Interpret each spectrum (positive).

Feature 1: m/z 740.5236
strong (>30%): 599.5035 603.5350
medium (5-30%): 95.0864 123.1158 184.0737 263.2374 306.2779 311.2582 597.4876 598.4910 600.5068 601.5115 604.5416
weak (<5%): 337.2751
Fragments: 603.5350 C39H71O4+, 599.5035 C39H67O4+, 306.2779 C20H36NO+, 263.2374 C18H31O+, 184.0737 C5H15NO4P+, 95.0864 C7H11+. Ion formula probably C41H75NO8P+. Likely class: Glycerophospholipids. Retention 11.0 min.

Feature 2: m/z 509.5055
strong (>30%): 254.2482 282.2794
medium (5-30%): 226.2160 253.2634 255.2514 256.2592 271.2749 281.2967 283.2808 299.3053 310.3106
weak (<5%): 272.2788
Tentatively N-[2-(tetradecanoylamino)ethyl]hexadecanamide, CCCCCCCCCCCCCCCC(=O)NCCNC(=O)CCCCCCCCCCCCC or a related isomer (C32H64N2O2, [M+H]+). Likely class: Fatty Acyls. Retention 11.2 min.
Structure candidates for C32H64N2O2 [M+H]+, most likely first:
- N-[2-(tetradecanoylamino)ethyl]hexadecanamide, CCCCCCCCCCCCCCCC(=O)NCCNC(=O)CCCCCCCCCCCCC, p=0.50
- other, p=0.50

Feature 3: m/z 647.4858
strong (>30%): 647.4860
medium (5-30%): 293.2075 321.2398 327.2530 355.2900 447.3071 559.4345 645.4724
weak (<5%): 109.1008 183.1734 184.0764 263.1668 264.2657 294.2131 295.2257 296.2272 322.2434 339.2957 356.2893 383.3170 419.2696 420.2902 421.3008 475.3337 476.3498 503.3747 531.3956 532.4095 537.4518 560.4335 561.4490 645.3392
Ion formula probably C37H68NaO7+. Retention 11.2 min.

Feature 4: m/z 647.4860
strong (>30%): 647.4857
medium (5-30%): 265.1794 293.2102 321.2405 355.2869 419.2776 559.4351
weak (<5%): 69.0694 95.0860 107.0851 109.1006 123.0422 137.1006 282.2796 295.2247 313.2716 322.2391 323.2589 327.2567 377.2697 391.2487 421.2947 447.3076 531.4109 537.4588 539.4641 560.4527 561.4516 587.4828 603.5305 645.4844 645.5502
Ion formula probably C37H68NaO7+. Retention 11.2 min.

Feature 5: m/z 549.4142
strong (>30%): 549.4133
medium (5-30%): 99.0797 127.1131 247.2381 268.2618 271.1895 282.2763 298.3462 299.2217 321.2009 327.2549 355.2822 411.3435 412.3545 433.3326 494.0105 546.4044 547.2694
Ion formula probably C31H58NaO6+. This scan alone may not settle the call. Retention 11.3 min.

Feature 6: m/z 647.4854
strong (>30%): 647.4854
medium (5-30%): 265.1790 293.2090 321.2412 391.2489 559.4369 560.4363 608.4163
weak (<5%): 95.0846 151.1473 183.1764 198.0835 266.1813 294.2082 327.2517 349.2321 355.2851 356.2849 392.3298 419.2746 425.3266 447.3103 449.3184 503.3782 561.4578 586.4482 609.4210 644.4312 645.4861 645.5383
Ion formula probably C37H68NaO7+. This scan alone may not settle the call. Retention 11.3 min.

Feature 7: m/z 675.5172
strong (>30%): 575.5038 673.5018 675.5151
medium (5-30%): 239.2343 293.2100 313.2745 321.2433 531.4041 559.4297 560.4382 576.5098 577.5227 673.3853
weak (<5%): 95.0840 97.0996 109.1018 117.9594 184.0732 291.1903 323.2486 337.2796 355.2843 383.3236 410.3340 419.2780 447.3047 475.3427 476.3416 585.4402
Ion formula probably C39H72NaO7+. This scan alone may not settle the call. Retention 11.6 min.

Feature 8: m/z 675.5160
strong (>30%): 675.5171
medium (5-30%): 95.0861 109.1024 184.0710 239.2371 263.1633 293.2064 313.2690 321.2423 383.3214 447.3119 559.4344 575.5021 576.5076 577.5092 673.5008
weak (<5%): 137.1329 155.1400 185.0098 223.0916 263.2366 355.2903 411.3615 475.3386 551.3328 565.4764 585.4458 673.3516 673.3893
Ion formula probably C39H72NaO7+. This scan alone may not settle the call. Retention 11.6 min.

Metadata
Source given for the study: food metagenome
Instrument: maXis
Study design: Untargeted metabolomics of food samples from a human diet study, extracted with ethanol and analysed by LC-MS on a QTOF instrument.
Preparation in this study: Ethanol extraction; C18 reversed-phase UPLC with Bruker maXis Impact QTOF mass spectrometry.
Material: food
Extract: ethanol
Method: C18 RP-UPLC, Bruker maXis Impact QTOF
Data set: ONR - Human Diet - QTOF
